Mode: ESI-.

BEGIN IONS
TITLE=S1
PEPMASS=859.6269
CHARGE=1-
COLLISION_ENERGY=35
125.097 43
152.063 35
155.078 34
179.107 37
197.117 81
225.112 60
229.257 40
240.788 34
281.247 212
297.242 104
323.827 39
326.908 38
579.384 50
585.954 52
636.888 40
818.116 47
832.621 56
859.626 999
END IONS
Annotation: Composition C51H87O10-; not identified further. A better scan would help confirm this. Elutes at 224 s.

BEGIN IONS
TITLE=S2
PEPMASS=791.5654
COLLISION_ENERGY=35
125.096 459 C8H13O-
187.096 318 C9H15O4-
195.053 75
196.193 76
209.117 98 C12H17O3-
243.123 98 C12H19O5-
253.216 115 C16H29O2-
255.232 363 C16H31O2-
261.133 102 C12H21O6-
281.247 145 C18H33O2-
291.195 88 C18H27O3-
471.731 92
472.365 101
499.362 293 C28H51O7-
553.333 134 C30H49O9-
691.477 821 C40H67O9- (C6H12O lost)
789.624 93
791.565 999 C46H79O10- precursor
END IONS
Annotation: Tentative composition C46H79O10-. Elutes at 224 s.

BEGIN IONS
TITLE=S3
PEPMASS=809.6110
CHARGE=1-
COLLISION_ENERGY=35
99.076 27
100.933 52
125.097 35 C8H13O-
131.173 35
155.106 154 C9H15O2-
158.974 40
171.101 47 C9H15O3-
192.997 41
199.097 71 C10H15O4-
255.232 170 C16H31O2-
257.972 48
292.995 59
297.242 69 C18H33O3-
298.856 49
419.340 47
468.148 68
510.049 50
809.610 999 C47H85O10- precursor
END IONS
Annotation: Tentative composition C47H85O10-. A better scan would help confirm this. (p = 0.84). Elutes at 224 s.

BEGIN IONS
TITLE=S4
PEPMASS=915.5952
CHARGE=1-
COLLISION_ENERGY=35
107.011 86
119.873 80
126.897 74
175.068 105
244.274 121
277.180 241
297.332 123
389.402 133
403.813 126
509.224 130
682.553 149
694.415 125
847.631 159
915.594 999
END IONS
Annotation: Tentative composition C56H83O10-. This ion alone may not settle the call. Elutes at 225 s.

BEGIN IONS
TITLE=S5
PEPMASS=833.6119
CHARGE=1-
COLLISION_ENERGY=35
149.926 23
181.122 35 C11H17O2-
182.045 29
197.118 61 C11H17O3-
225.112 107 C12H17O4-
255.231 180 C16H31O2-
265.905 37
281.248 69 C18H33O2-
295.226 65 C18H31O3-
297.242 70 C18H33O3-
351.946 33
371.950 37
392.977 34
479.325 39
510.502 32
555.386 50 C31H55O8-
561.022 39
833.612 999 C49H85O10- precursor
END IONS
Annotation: Tentative composition C49H85O10-. Elutes at 225 s.

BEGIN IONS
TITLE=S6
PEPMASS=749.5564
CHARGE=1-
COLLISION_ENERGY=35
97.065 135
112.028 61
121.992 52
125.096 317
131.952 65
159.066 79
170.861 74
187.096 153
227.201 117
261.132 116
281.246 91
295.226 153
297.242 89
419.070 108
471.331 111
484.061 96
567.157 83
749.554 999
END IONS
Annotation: Candidate ion formulas, none certain: C45H73N4O5- (65% of fragment height). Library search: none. Elutes at 225 s.

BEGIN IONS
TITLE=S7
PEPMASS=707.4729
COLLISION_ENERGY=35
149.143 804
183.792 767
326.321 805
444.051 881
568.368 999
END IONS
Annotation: Tentative composition C40H67O10-. A better scan would help confirm this. Much of the strong signal is not assigned to this ion. The spectrum may be mixed. Elutes at 225 s.

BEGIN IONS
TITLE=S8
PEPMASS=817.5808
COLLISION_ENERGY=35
125.096 531 C8H13O-
154.903 107
171.101 96 C9H15O3-
187.097 254 C9H15O4-
209.117 94 C12H17O3-
243.123 105 C12H19O5-
245.916 109
255.231 172 C16H31O2-
281.247 689 C18H33O2-
284.802 108
293.210 213 C18H29O3-
293.228 92
309.206 110 C18H29O4-
525.376 245 C30H53O7-
553.337 149
717.492 677 C42H69O9- (C6H12O lost)
757.522 255 C45H73O9- (C3H8O lost)
817.579 999 C48H81O10- precursor
END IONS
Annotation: Tentative composition C48H81O10-. Elutes at 225 s.

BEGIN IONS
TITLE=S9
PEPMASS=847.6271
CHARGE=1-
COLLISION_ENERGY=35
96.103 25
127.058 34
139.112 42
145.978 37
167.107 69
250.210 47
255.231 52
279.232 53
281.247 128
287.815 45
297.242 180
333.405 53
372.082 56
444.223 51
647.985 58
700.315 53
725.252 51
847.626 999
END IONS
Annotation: No confident formula. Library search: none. Elutes at 226 s.

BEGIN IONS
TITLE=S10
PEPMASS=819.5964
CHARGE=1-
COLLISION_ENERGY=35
125.096 237 C8H13O-
187.097 163 C9H15O4-
243.123 54 C12H19O5-
251.051 33
255.232 89 C16H31O2-
256.234 34
261.133 71 C12H21O6-
281.247 232 C18H33O2-
293.211 42 C18H29O3-
295.227 60
296.230 28
311.221 126 C18H31O4-
346.748 32
479.959 28
525.378 111 C30H53O7-
555.352 94 C30H51O9-
759.535 230 C45H75O9- (C3H8O lost)
819.596 999 C48H83O10- precursor
END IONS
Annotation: Tentative composition C48H83O10-. Elutes at 226 s.

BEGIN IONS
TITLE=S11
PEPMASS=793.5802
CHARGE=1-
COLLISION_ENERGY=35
125.096 323 C8H13O-
187.096 115 C9H15O4-
243.122 75 C12H19O5-
253.215 72
255.231 354 C16H31O2-
261.132 85 C12H21O6-
295.227 84 C18H31O3-
311.221 81 C18H31O4-
316.230 63
397.994 61
449.140 71
492.831 66
494.373 86
499.360 114 C28H51O7-
622.811 65
727.807 65
747.539 105 C44H75O9- (C2H6O lost)
793.580 999 C46H81O10- precursor
END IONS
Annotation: Tentative composition C46H81O10-. Elutes at 227 s.

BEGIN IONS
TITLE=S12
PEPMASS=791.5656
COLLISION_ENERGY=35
89.999 88
125.096 345 C8H13O-
132.101 111
187.097 254 C9H15O4-
255.231 380 C16H31O2-
305.781 126
338.769 139
341.890 131
499.364 245
570.426 163 C36H58O5-•
686.814 128
691.476 420 C40H67O9- (C6H12O lost)
698.391 145
791.565 999 C46H79O10- precursor
END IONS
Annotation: Tentative composition C46H79O10-. Elutes at 227 s.

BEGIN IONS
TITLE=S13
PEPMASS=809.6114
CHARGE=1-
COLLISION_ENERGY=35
89.959 24
100.933 43
115.920 57
137.097 40 C9H13O-
155.107 89 C9H15O2-
157.805 30
158.974 40
199.097 47 C10H15O4-
255.232 143 C16H31O2-
274.931 44
297.241 127 C18H33O3-
529.373 67 C29H53O8-
809.611 999 C47H85O10- precursor
END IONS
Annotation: Tentative composition C47H85O10-. (p = 0.85). Elutes at 228 s.

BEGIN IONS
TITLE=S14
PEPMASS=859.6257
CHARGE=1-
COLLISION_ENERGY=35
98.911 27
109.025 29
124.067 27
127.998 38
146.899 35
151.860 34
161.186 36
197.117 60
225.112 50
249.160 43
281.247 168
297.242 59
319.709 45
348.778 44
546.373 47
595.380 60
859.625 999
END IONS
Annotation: Composition C51H87O10-; not identified further. A better scan would help confirm this. Elutes at 228 s.

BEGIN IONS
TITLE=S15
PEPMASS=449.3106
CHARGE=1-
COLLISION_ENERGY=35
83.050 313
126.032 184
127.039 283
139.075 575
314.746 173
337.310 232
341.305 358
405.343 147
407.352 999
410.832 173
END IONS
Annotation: No confident formula. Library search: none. Elutes at 228 s.

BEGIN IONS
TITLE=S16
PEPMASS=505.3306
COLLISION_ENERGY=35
73.048 20
164.927 20
174.956 41
342.367 20
425.002 21
459.325 999 C32H43O2- (CH2O2 lost)
END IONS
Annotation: Tentative composition C33H45O4-. A better scan would help confirm this. (p = 0.71). Elutes at 228 s.

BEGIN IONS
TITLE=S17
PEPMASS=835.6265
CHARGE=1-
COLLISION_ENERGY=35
154.847 29
155.107 107 C9H15O2-
181.122 55 C11H17O2-
186.102 30
217.106 41 C10H17O5-
225.112 43 C12H17O4-
255.232 84 C16H31O2-
281.247 131 C18H33O2-
297.242 102 C18H33O3-
343.668 30
377.973 39
534.045 31
555.389 56 C31H55O8-
571.384 80
648.947 33
696.365 35
801.300 34
835.626 999 C49H87O10- precursor
END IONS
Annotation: Tentative composition C49H87O10-. Elutes at 228 s.

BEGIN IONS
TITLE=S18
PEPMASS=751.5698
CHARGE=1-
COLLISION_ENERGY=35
125.096 428 C8H13O-
187.096 143 C9H15O4-
206.804 60
206.821 70
207.185 56
207.821 63
227.201 220 C14H27O2-
259.081 62 C11H15O7-
261.134 86 C12H21O6-
297.242 200 C18H33O3-
373.405 64
471.330 122 C26H47O7-
481.979 64
541.370 74
643.850 75
721.126 77
727.482 67
751.569 999 C44H79O9- precursor
END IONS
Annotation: Ion C44H79O9-, likely [M-H]- of C44H80O9; structure open. A better scan would help confirm this. (p = 0.88). Elutes at 229 s.

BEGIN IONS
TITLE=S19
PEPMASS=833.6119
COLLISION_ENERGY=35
123.139 25
130.949 24
152.198 32
155.107 35 C9H15O2-
158.033 28
197.117 46 C11H17O3-
217.106 35 C10H17O5-
225.112 77 C12H17O4-
255.231 106 C16H31O2-
273.211 37
281.247 113 C18H33O2-
295.226 94 C18H31O3-
313.354 34
314.780 33
541.025 38
555.388 60 C31H55O8-
595.384 68
833.611 999 C49H85O10- precursor
END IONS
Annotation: Tentative composition C49H85O10-. Elutes at 229 s.

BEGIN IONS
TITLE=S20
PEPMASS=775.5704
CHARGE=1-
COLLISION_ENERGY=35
125.096 267 C8H13O-
125.101 44
166.974 50
187.097 158 C9H15O4-
199.773 56
232.760 58
243.749 54
253.216 192 C16H29O2-
254.168 52
277.215 132 C18H29O2-
295.226 192 C18H31O3-
367.136 61
472.117 63
497.347 159 C28H49O7-
539.356 186 C30H51O8-
694.994 71
775.570 999 C46H79O9- precursor
END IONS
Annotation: Tentative composition C46H79O9-. Elutes at 229 s.

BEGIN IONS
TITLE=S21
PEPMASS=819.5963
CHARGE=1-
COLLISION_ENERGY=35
116.853 26
125.096 205 C8H13O-
171.102 48 C9H15O3-
187.096 93 C9H15O4-
243.123 51 C12H19O5-
243.827 37
255.231 119 C16H31O2-
263.956 31
281.247 212 C18H33O2-
293.210 44 C18H29O3-
295.226 115 C18H31O3-
297.242 49 C18H33O3-
496.750 48
525.377 117 C30H53O7-
555.353 60
716.441 37
759.535 279
819.596 999 C48H83O10- precursor
END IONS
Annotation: Composition C48H83O10-; not identified further. Class: Glycerolipids. (p = 0.98). Elutes at 230 s.

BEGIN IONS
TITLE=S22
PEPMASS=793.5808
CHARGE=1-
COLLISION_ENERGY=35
89.026 40
125.097 377 C8H13O-
144.128 63
187.097 201 C9H15O4-
223.149 73
253.216 158 C16H29O2-
255.232 198 C16H31O2-
295.226 159 C18H31O3-
462.016 91
493.370 234
494.373 187
499.360 102 C28H51O7-
691.025 98
747.542 131
793.581 999 C46H81O10- precursor
END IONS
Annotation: Tentative composition C46H81O10-. Elutes at 230 s.

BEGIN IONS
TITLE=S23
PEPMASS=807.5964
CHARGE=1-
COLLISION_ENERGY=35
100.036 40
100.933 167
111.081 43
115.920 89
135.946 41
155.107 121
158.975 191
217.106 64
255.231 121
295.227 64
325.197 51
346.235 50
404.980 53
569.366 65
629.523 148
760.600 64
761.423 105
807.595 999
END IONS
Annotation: No confident formula. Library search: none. Elutes at 230 s.

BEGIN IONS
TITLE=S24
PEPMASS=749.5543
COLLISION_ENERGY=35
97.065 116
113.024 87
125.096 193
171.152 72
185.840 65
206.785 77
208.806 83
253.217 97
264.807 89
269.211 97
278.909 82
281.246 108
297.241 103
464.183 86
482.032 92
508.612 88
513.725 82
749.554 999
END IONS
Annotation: No confident formula. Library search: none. Elutes at 230 s.

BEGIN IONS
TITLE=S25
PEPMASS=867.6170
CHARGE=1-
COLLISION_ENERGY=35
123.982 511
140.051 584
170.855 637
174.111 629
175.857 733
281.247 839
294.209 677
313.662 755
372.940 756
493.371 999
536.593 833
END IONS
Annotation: Tentative composition C49H87O12-. This ion alone may not settle the call. Elutes at 231 s.

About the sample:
Organism: Homo sapiens
Instrument: Obitrap ID-X Tribrid
Study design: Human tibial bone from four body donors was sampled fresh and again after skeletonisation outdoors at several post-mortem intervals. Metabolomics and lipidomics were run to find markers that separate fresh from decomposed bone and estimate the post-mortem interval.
Sample: method: HILIC, negative ESI, metabolomics; time: 2-10 days (fresh, pre-placement); clinical group: deceased body donor; decomposition stage: Fresh; material: tibial bone
Dataset: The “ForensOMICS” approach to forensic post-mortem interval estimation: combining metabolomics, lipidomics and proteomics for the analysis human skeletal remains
